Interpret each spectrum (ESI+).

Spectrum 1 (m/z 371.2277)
[72.935 (3.9)  89.059 (100.0) [C4H9O2+]  107.070 (8.5) [C4H11O3+]  122.073 (3.9)  133.085 (85.7)  170.871 (3.8)  177.112 (15.1) [C8H17O4+]  210.077 (3.9)  255.099 (4.0)  267.134 (4.5)  283.129 (5.1)  291.097 (4.0)  293.112 (6.6)  307.095 (9.1)  311.123 (9.8)  312.082 (9.8)  325.104 (11.8)  325.141 (5.9)  327.169 (4.8)  327.206 (4.2)  335.089 (10.5)  335.128 (6.2)  339.115 (5.0)  353.100 (25.5)  353.134 (20.1)  353.175 (4.7)  354.124 (4.4)  371.233 (8.6)]
Likely Octaethylene glycol, OCCOCCOCCOCCOCCOCCOCCOCCO (C16H34O9, [M+H]+). Confidence 0.74. Elutes at 49 s.
Candidates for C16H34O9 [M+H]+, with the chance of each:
- Octaethylene glycol, OCCOCCOCCOCCOCCOCCOCCOCCO: 0.74
- none of these: 0.26

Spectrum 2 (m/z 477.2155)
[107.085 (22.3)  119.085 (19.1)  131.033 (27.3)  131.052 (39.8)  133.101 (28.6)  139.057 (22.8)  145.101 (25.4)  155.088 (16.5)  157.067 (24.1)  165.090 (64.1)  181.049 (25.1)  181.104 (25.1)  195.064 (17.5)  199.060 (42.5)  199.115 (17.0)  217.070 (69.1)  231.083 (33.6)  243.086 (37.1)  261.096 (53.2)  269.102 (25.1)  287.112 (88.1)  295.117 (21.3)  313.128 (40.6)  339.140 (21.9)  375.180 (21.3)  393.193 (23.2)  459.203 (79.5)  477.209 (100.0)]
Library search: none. Ranked ion formulas (unconfirmed): C22H37O9S+, score 0.20. Losses from the precursor: H2O to 459.203. Low-mass fragments fit 165.090 C10H13O2+, 145.101 C11H13+, 131.033 C5H7O4+, 119.085 C9H11+, 107.085 C8H11+. Elutes at 52 s.

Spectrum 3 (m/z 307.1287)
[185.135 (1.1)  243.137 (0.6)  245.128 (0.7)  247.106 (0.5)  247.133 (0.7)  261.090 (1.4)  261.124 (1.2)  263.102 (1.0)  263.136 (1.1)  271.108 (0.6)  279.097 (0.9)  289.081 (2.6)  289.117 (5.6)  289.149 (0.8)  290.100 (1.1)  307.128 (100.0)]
Ion formula C15H19N2O5+; adduct and structure open. Elutes at 56 s.

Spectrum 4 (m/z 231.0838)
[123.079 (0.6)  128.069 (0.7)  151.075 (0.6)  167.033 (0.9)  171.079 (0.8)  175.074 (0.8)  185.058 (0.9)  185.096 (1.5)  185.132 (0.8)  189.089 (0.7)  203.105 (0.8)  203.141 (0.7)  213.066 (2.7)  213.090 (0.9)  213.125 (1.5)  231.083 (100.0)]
Ion formula C8H16NaO6+; adduct and structure open. This ion alone may not settle the call. Elutes at 56 s.

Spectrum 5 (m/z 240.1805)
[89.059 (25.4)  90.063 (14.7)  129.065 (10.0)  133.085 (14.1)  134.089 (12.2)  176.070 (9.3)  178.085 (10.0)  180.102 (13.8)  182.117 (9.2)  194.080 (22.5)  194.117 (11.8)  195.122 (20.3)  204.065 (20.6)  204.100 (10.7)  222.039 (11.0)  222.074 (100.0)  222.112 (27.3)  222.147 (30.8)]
Ion formula C10H26NO5+; adduct and structure open. This scan alone may not settle the call. Elutes at 60 s.

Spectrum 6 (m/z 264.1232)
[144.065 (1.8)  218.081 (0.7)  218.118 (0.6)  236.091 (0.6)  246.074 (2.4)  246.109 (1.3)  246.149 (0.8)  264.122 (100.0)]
Tentative composition C14H18NO4+. Elutes at 61 s.

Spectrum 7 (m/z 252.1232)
[111.043 (1.0) [C6H7O2+]  124.076 (2.2) [C7H10NO+]  136.061 (0.8) [C4H10NO4+]  151.038 (0.8) [C8H7O3+]  192.102 (0.8) [C11H14NO2+]  206.079 (1.4)  206.117 (1.1) [C12H16NO2+]  208.060 (0.7) [C10H10NO4+]  208.133 (0.8) [C12H18NO2+]  220.059 (1.7)  224.091 (0.8) [C11H14NO4+]  234.039 (0.7)  234.076 (4.8)  234.111 (9.7) [C13H16NO3+]  234.149 (0.8)  235.109 (0.8)  252.122 (100.0) [C13H18NO4+ (precursor)]]
Likely formula C13H17NO4 ([M+H]+, ion C13H18NO4+). Confidence 0.90. Elutes at 65 s.

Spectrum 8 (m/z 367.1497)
[130.065 (3.9) [C9H8N+]  144.080 (13.9) [C10H10N+]  156.080 (7.3) [C11H10N+]  188.070 (17.1) [C11H10NO2+]  202.086 (13.7) [C12H12NO2+]  205.097 (6.3) [C11H13N2O2+]  229.097 (25.2) [C13H13N2O2+]  230.080 (56.3) [C13H12NO3+]  247.107 (32.0) [C13H15N2O3+]  254.080 (6.0) [C15H12NO3+]  258.112 (11.5) [C15H16NO3+]  260.091 (3.8) [C14H14NO4+]  276.122 (10.0) [C15H18NO4+]  284.092 (5.5)  296.092 (6.0)  303.096 (7.6) [C15H15N2O5+]  305.111 (4.7) [C15H17N2O5+]  307.094 (5.3)  314.100 (8.9)  321.108 (12.6) [C15H17N2O6+]  331.095 (8.8)  331.122 (9.1)  332.111 (21.4) [C17H18NO6+]  349.102 (30.8)  349.139 (14.6)  350.085 (4.4)  350.123 (17.9)  367.150 (100.0) [C17H23N2O7+ (precursor)]]
Tentatively Tryptophan 2-C-mannoside, NC(Cc1c(C2OC(CO)C(O)C(O)C2O)[nH]c2ccccc12)C(=O)O (C17H22N2O7, [M+H]+). Confidence 0.60. Elutes at 68 s.
Candidates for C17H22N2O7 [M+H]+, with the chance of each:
- Tryptophan 2-C-mannoside, NC(Cc1c(C2OC(CO)C(O)C(O)C2O)[nH]c2ccccc12)C(=O)O: 0.60
- O=C(O)C1Cc2c([nH]c3ccccc23)C(C(O)C(O)C(O)C(O)CO)N1: 0.10
- 1-beta-D-Glucopyranosyl-L-tryptophan, NC(Cc1cn(C2OC(CO)C(O)C(O)C2O)c2ccccc12)C(=O)O: 0.06
- none of these: 0.24

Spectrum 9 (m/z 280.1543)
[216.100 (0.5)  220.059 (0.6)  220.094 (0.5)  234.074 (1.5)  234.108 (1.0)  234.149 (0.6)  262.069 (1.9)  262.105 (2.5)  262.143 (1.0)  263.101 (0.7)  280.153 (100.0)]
Tentative composition C15H22NO4+. This scan alone may not settle the call. Elutes at 72 s.

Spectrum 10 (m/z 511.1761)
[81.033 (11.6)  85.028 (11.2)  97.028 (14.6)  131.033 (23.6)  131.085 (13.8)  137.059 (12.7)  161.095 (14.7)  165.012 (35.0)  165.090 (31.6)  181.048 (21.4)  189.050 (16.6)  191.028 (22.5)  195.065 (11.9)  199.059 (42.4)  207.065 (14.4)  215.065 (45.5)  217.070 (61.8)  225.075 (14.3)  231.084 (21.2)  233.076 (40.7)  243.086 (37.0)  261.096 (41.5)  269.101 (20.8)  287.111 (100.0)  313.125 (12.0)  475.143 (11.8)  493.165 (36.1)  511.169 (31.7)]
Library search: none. No confident formula. Low-mass fragments fit 161.095 C11H13O+, 131.085 C10H11+, 131.033 C5H7O4+, 97.028 C5H5O2+, 85.028 C4H5O2+, 81.033 C5H5O+. Elutes at 75 s.

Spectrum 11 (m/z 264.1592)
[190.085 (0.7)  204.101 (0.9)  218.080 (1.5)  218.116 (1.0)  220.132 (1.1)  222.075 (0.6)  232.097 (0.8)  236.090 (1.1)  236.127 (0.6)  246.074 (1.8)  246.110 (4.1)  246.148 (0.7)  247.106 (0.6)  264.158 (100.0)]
Ion formula C15H22NO3+; adduct and structure open. This scan alone may not settle the call. Elutes at 76 s.

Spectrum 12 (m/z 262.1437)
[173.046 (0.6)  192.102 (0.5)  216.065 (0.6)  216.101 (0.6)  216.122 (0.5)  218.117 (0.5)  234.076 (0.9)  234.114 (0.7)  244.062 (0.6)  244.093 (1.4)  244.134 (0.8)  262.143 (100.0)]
Tentative composition C15H20NO3+. This scan alone may not settle the call. Elutes at 77 s.

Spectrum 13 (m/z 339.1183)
[128.070 (1.5)  231.066 (1.6)  232.097 (2.9) [C13H14NO3+]  247.107 (1.9) [C13H15N2O3+]  249.123 (3.6)  251.103 (2.5)  259.106 (1.9) [C14H15N2O3+]  265.118 (1.8)  275.103 (5.9)  276.087 (1.9)  277.118 (4.4) [C14H17N2O4+]  279.097 (1.4)  279.137 (1.8)  293.080 (2.1)  293.111 (12.9) [C14H17N2O5+]  294.099 (2.4)  295.129 (2.1)  295.167 (1.5)  297.107 (1.8) [C13H17N2O6+]  303.096 (6.7) [C15H15N2O5+]  304.081 (3.3) [C15H14NO6+]  321.073 (2.5)  321.107 (44.3) [C15H17N2O6+]  321.143 (9.5)  321.180 (1.5)  322.092 (6.1) [C15H16NO7+]  322.130 (2.4)  339.117 (100.0) [C15H19N2O7+ (precursor)]]
Likely formula C15H18N2O7 ([M+H]+, ion C15H19N2O7+). Confidence 0.85. Elutes at 79 s.

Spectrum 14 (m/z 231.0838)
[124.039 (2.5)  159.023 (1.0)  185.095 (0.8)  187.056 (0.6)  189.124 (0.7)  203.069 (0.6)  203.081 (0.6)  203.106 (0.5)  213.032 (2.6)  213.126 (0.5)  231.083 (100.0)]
Tentative composition C8H16NaO6+. This scan alone may not settle the call. Elutes at 81 s.

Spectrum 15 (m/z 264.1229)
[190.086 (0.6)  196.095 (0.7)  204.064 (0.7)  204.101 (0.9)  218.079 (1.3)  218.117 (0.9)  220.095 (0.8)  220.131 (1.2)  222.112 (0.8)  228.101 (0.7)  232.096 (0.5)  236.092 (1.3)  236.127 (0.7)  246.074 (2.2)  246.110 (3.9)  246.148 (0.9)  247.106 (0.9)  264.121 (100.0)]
Ion formula C14H18NO4+; adduct and structure open. Elutes at 86 s.

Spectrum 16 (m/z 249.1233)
[72.081 (0.9) [C4H10N+]  122.072 (0.9)  135.080 (0.5)  144.081 (0.9) [C10H10N+]  147.081 (0.6)  158.096 (1.3) [C11H12N+]  161.096 (0.8) [C11H13O+]  175.075 (0.8) [C11H11O2+]  179.000 (0.5)  187.122 (16.8) [C12H15N2+]  189.091 (1.0) [C12H13O2+]  189.127 (0.7)  193.085 (0.5)  202.086 (3.0) [C12H12NO2+]  203.082 (0.9) [C11H11N2O2+]  203.120 (1.3)  203.142 (0.7)  204.101 (1.1) [C12H14NO2+]  205.016 (0.8)  205.097 (0.7) [C11H13N2O2+]  205.133 (1.1) [C12H17N2O+]  221.094 (1.1)  230.946 (0.9)  231.076 (1.5)  231.113 (8.9) [C13H15N2O2+]  232.061 (0.6)  232.097 (0.9)  249.123 (100.0) [C13H17N2O3+ (precursor)]]
Likely formula C13H16N2O3 ([M+H]+, ion C13H17N2O3+). Confidence 0.70. Elutes at 86 s.

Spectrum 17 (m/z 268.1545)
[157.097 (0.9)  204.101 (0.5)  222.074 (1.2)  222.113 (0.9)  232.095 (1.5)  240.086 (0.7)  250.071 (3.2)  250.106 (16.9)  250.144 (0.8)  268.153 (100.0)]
Tentative composition C14H22NO4+. This ion alone may not settle the call. Elutes at 88 s.

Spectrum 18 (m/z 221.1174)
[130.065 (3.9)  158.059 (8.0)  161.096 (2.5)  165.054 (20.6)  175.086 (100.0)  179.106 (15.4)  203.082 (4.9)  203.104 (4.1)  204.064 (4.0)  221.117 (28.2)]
Tentative composition C13H17O3+. Elutes at 88 s.

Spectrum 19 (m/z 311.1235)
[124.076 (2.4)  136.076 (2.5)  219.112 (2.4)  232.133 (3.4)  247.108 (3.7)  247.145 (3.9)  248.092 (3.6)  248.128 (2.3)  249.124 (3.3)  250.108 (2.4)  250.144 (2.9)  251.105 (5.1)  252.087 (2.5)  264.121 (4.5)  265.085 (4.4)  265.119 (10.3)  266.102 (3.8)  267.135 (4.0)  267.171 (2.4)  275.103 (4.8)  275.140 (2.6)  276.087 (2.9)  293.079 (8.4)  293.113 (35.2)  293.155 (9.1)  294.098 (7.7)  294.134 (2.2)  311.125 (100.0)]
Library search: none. No confident formula. Losses from the precursor: CH3NO to 266.102. Elutes at 89 s.

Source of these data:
Source given for the study: environmental samples
Mass spectrometer: LTQ Orbitrap Elite
This injection: method: LC-MS/MS positive mode, LTQ Orbitrap Elite; material: seawater or river water; setting: surf zone; extract: PPL solid-phase extraction; latitude and longitude as deposited: 32.63 N, 117.14 W
Project: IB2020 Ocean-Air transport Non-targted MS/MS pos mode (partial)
